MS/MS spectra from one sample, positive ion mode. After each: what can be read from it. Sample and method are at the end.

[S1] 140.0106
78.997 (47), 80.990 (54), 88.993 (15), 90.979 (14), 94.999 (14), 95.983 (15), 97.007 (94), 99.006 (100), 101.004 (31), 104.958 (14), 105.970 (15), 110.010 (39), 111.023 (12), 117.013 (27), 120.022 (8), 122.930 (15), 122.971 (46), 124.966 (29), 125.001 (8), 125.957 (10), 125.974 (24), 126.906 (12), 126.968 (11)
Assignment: Tentative composition C2H7NO4P+. A better scan would help confirm this. Much of the strong signal is not assigned to this ion. Observed at 32 s.

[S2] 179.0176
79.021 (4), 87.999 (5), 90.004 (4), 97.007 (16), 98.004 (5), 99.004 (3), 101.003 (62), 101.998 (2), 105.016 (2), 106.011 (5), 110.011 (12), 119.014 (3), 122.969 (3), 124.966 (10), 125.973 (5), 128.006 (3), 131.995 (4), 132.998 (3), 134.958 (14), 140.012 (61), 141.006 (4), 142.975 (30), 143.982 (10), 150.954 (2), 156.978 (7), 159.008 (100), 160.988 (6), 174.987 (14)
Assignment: Tentative composition C4H12NaO2S2+. Another ion of the same compound would help confirm this. Much of the strong signal is not assigned to this ion. Observed at 35 s.

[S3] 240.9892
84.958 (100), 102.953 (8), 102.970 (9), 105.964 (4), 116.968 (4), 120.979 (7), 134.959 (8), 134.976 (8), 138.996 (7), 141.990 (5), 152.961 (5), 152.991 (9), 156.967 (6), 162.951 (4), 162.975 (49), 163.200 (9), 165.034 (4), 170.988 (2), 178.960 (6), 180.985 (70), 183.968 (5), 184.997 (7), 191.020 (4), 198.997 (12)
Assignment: Likely inorganic or metal-containing ion. Observed at 37 s.

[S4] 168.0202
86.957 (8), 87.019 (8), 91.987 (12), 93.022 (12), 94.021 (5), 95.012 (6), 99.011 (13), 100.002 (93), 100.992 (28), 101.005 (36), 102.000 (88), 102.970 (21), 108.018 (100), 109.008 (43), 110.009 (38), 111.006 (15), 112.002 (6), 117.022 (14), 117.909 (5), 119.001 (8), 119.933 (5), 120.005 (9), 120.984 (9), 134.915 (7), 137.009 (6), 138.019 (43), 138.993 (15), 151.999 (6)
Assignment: Probably not a sample metabolite as such: magnesium adduct ion, MgC5H8N2OS+. Observed at 41 s.

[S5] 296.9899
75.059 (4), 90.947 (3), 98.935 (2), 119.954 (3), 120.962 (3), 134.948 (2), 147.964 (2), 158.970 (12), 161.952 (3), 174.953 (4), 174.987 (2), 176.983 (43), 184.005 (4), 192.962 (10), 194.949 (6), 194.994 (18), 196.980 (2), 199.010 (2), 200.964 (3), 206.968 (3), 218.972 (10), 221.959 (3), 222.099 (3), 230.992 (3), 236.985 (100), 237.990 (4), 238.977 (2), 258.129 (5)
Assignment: Likely inorganic or metal-containing ion. Observed at 44 s.

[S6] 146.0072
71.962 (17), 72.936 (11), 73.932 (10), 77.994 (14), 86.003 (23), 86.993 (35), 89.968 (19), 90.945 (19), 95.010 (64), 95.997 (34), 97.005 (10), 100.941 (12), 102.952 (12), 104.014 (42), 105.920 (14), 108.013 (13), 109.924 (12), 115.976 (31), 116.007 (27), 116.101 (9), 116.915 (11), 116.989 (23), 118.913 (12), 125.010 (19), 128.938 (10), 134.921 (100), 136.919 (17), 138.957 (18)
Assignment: Likely inorganic or metal-containing ion. A better scan would help confirm this. Observed at 46 s.

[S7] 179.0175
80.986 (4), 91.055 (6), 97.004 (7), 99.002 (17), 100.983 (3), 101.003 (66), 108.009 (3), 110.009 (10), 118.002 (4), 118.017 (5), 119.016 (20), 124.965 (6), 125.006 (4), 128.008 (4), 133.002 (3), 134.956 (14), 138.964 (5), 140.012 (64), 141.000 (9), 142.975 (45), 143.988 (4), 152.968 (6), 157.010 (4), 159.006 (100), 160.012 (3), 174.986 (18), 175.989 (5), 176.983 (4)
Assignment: Tentative composition C4H12NaO2S2+. A better scan would help confirm this. Much of the strong signal is not assigned to this ion. Observed at 69 s.

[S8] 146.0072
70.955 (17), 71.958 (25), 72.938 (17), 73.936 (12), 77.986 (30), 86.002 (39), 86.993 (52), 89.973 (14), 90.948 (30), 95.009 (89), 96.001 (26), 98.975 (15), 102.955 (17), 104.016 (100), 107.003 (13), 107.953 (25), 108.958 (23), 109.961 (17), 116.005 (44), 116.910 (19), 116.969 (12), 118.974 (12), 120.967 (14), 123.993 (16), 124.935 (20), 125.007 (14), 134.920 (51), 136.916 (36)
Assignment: Likely inorganic or metal-containing ion. A better scan would help confirm this. Observed at 75 s.

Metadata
MS platform: Maxis II HD Bruker q-TOF
Sample: run type: standard
Dataset: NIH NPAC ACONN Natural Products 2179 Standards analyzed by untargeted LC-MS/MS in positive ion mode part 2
